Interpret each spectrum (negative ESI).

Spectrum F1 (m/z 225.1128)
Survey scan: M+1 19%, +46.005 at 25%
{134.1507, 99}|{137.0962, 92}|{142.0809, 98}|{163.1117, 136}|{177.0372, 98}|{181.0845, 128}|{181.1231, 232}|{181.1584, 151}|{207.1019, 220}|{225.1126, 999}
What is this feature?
Ion formula probably C12H17O4-. This scan alone may not settle the call. It comes off at 15.3 min. Energy setting: 25.

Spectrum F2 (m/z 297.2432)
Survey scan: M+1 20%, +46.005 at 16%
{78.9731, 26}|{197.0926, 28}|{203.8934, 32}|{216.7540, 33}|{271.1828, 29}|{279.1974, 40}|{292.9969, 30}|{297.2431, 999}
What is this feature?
Ion formula probably C18H33O3-. This scan alone may not settle the call. It comes off at 15.6 min. Energy setting: 25.

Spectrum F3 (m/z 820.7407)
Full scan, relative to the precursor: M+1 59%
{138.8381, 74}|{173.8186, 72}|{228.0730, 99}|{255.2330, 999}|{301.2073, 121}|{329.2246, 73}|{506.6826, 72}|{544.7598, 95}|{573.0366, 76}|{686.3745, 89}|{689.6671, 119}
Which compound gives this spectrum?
Ion formula probably C51H98NO6-. Class: Fatty Acyls. Confidence 0.77. It comes off at 15.7 min. Energy setting: 25.
Peaks:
  255.2330: C16H31O2-

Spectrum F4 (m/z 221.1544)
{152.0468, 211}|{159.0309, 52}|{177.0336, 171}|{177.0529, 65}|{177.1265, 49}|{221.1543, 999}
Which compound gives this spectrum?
The ion is C14H21O2-. Possibly formed in the source. The spectrum may be mixed. It comes off at 15.4 min. Energy setting: 25.

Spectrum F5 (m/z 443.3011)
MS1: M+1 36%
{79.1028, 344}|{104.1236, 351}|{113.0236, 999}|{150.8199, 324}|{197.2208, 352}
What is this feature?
Ion formula probably C24H43O7-. This scan alone may not settle the call. Some main peaks are unassigned, so the spectrum may be mixed. It comes off at 15.5 min. Energy setting: 25.

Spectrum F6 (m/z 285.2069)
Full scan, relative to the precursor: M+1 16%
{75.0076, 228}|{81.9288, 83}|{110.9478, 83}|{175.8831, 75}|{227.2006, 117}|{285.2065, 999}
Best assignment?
Ion formula probably C16H29O4-. It comes off at 15.8 min. Energy setting: 25.

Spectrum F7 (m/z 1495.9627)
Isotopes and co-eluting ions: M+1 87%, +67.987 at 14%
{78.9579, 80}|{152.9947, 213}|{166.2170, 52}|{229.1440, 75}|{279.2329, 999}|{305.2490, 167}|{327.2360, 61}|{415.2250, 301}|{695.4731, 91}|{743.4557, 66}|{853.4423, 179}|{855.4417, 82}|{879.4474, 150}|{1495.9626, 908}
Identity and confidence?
C85H141O17P2-; most likely C85H142O17P2 as [M-H]-. No structure assigned. Class: Glycerophospholipids. Confidence 0.72. It comes off at 15.4 min. Energy setting: 25.
Peaks:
  1495.9626: C85H141O17P2- precursor
  415.2250: C21H36O6P-
  305.2490: C20H33O2-
  279.2329: C18H31O2-
  229.1440: C12H21O4-
  152.9947: C3H6O5P-

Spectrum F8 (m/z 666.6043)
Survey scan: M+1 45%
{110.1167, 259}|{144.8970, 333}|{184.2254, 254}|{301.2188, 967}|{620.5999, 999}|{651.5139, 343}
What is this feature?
The ion is C41H80NO5-. It comes off at 15.3 min. Energy setting: 25.

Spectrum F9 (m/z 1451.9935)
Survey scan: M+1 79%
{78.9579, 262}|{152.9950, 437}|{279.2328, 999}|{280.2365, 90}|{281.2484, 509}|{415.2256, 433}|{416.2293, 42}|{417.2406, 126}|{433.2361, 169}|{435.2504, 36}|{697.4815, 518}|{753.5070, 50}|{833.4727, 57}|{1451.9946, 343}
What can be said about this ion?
Ion formula probably C81H145O17P2-. Confidence 0.66. It comes off at 15.8 min. Energy setting: 25.
Peaks:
  1451.9946: C81H145O17P2- precursor
  433.2361: C21H38O7P-
  417.2406: C21H38O6P-
  415.2256: C21H36O6P-
  281.2484: C18H33O2-
  279.2328: C18H31O2-
  152.9950: C3H6O5P-

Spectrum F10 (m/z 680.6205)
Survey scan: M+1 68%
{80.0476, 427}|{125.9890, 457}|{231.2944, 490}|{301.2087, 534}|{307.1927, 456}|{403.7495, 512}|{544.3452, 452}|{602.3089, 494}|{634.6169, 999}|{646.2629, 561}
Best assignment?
The ion is C42H82NO5-. Some main peaks are unassigned, so the spectrum may be mixed. It comes off at 15.3 min. Energy setting: 25.

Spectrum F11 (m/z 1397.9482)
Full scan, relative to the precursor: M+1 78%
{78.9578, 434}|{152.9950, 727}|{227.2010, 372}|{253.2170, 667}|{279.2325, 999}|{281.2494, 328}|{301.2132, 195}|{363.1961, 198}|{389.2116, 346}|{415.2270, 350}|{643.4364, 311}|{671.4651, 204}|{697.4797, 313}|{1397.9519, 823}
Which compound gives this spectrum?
A weak lead: CL 68:5, C77H140O17P2, [M-H]-. Confidence 0.53. It comes off at 15.4 min. Energy setting: 25.
Peaks:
  1397.9519: C77H139O17P2- precursor
  415.2270: C28H31O3-
  389.2116: C26H29O3-
  363.1961: C24H27O3-
  279.2325: C18H31O2-
  253.2170: C16H29O2-
  227.2010: C14H27O2-
  152.9950: C3H6O5P-

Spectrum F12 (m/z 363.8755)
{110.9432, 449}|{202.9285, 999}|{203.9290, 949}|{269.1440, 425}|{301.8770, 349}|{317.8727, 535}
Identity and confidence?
Reads as inorganic or metal-containing ion. Confidence 0.65. It comes off at 15.7 min. Energy setting: 25.

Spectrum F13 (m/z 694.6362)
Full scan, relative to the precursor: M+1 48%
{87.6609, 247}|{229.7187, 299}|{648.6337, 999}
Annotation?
The ion is C43H84NO5-. This scan alone may not settle the call. It comes off at 15.5 min. Energy setting: 25.

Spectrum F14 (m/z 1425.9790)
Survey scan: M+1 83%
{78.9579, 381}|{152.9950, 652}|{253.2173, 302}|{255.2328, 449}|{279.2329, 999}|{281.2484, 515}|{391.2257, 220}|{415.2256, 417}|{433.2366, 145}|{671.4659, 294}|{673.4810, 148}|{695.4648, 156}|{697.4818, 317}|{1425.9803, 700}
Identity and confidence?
Ion formula probably C79H143O17P2-. Class: Glycerophospholipids. Confidence 0.69. It comes off at 15.8 min. Energy setting: 25.
Peaks:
  1425.9803: C79H143O17P2- precursor
  433.2366: C21H38O7P-
  415.2256: C21H36O6P-
  391.2257: C19H36O6P-
  281.2484: C18H33O2-
  279.2329: C18H31O2-
  255.2328: C16H31O2-
  253.2173: C16H29O2-
  152.9950: C3H6O5P-

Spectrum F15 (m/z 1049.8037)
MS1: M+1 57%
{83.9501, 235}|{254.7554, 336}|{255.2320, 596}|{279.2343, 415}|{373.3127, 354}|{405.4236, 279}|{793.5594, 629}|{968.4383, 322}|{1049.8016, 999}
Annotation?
Ion formula probably C58H115ClN2O9P-. This ion alone may not settle the call. It comes off at 15.3 min. Energy setting: 25.

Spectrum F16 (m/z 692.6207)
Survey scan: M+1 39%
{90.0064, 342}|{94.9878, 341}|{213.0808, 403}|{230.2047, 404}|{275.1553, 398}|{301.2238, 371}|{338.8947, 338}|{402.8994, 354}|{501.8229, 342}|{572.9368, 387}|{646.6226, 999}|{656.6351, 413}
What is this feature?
Ion formula probably C43H82NO5-. It comes off at 15.9 min. Energy setting: 25.

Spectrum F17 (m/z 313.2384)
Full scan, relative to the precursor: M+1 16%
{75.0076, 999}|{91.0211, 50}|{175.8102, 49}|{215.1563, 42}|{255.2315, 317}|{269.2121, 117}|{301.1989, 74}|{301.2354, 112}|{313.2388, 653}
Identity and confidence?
C18H33O4-; most likely C18H34O4 as [M-H]-. No structure assigned. It comes off at 15.8 min. Energy setting: 25.

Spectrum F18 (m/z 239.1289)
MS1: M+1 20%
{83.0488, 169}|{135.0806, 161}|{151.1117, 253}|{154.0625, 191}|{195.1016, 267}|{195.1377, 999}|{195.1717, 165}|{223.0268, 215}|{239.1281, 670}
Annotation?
Ion formula probably C13H19O4-. This scan alone may not settle the call. It comes off at 15.4 min. Energy setting: 25.

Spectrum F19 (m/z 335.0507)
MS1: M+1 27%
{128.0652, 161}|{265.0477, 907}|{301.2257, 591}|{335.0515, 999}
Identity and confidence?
Ion formula probably C15H9F6O2-. Confidence 0.52. It comes off at 15.4 min. Energy setting: 25.
Possible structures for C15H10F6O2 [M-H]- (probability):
  Bisphenol AF, Oc1ccc(C(c2ccc(O)cc2)(C(F)(F)F)C(F)(F)F)cc1 (0.48)
  not listed (0.52)
Peaks:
  335.0515: C15H9F6O2- precursor
  265.0477: C14H8F3O2- loss of CHF3

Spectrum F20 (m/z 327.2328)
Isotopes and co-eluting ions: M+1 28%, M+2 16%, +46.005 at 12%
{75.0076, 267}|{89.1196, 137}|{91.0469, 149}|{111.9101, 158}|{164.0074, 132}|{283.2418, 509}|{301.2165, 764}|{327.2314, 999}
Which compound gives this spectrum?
Ion formula probably C22H31O2-. This scan alone may not settle the call. It comes off at 15.5 min. Energy setting: 25.

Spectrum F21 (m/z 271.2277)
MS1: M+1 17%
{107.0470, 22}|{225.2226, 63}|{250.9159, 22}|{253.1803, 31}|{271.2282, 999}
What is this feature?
The ion is C16H31O3-. It comes off at 15.3 min. Energy setting: 25.

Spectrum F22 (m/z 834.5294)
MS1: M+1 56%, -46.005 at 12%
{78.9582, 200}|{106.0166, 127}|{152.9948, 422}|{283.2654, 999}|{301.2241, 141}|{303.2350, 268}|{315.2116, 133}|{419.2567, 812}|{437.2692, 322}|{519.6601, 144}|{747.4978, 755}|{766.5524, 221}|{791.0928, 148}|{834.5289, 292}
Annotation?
The ion is C46H77NO10P-. Class: Glycerophospholipids. This scan alone may not settle the call. Confidence 0.98. It comes off at 15.4 min. Energy setting: 25.
Peaks:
  834.5289: C46H77NO10P- precursor
  747.4978: C43H72O8P- loss of C3H5NO2
  437.2692: C28H37O4-
  419.2567: C21H40O6P-
  315.2116: C24H27-
  152.9948: C3H6O5P-
  78.9582: O3P-

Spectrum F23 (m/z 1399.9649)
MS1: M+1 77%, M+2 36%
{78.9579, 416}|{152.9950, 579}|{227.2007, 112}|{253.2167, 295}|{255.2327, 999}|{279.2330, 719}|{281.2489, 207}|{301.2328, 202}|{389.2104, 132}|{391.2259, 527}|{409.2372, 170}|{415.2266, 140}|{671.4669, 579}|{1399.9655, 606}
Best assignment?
A weak lead: CL 68:4, C77H142O17P2, [M-H]-. Confidence 0.56. It comes off at 15.8 min. Energy setting: 25.
Peaks:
  1399.9655: C77H141O17P2- precursor
  415.2266: C28H31O3-
  409.2372: C26H33O4-
  391.2259: C19H36O6P-
  389.2104: C19H34O6P-
  281.2489: C18H33O2-
  279.2330: C18H31O2-
  255.2327: C16H31O2-
  253.2167: C16H29O2-
  227.2007: C14H27O2-
  152.9950: C3H6O5P-

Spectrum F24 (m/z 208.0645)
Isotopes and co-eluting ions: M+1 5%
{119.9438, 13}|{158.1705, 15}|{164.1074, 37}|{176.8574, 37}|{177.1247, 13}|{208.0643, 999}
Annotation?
Ion formula probably C7H14NO4S-. This scan alone may not settle the call. It comes off at 15.4 min. Energy setting: 25.

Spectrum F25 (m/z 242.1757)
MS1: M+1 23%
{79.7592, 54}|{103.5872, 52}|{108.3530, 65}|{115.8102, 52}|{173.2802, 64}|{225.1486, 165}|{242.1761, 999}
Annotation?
Ion formula probably C13H24NO3-. This scan alone may not settle the call. It comes off at 15.6 min. Energy setting: 25.

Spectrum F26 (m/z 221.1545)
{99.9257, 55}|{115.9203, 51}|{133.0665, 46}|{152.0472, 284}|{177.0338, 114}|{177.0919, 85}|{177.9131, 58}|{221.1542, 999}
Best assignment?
The ion is C14H21O2-. Possibly formed in the source. The spectrum may be mixed. It comes off at 15.8 min. Energy setting: 25.

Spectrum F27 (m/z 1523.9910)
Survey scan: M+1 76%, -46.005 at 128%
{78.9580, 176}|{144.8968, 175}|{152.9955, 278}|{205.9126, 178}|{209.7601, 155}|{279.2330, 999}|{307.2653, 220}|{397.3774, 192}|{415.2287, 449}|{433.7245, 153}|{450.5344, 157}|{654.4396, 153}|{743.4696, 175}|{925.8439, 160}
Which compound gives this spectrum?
Ion formula probably C87H145O17P2-. This scan alone may not settle the call. It comes off at 15.3 min. Energy setting: 25.

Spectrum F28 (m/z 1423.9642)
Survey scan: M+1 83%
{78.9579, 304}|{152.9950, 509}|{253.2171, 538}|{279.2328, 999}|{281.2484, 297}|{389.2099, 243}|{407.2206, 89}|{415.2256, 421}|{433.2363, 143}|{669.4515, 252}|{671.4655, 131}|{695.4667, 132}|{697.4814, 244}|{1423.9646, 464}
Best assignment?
Ion formula probably C79H141O17P2-. Confidence 0.72. It comes off at 15.4 min. Energy setting: 25.
Peaks:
  1423.9646: C79H141O17P2- precursor
  433.2363: C21H38O7P-
  415.2256: C21H36O6P-
  407.2206: C19H36O7P-
  389.2099: C19H34O6P-
  281.2484: C18H33O2-
  279.2328: C18H31O2-
  253.2171: C16H29O2-
  152.9950: C3H6O5P-

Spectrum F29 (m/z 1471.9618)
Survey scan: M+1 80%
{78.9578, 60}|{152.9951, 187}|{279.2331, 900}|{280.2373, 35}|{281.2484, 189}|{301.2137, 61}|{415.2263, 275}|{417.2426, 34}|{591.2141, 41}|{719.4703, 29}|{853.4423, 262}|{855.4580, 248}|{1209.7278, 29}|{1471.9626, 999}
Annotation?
Ion formula probably C83H141O17P2-. This scan alone may not settle the call. Confidence 0.74. It comes off at 15.5 min. Energy setting: 25.
Peaks:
  1471.9626: C83H141O17P2- precursor
  281.2484: C18H33O2-
  279.2331: C18H31O2-
  152.9951: C3H6O5P-

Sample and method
Organism or sample type: Mus musculus
MS platform: Thermo Q Exactive Plus Orbitrap
Preparation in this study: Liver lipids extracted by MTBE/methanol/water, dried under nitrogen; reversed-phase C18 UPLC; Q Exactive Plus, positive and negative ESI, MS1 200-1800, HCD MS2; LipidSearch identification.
Material: liver
Genotype: wild type
Treatment: 24 h fasting, no NAC
Method: negative mode, reversed phase C18
Sample: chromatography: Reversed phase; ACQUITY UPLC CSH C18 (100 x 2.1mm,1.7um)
Dataset: Lipidomics study on the effect of LBP protein on hepatic lipid composition in mice
Repository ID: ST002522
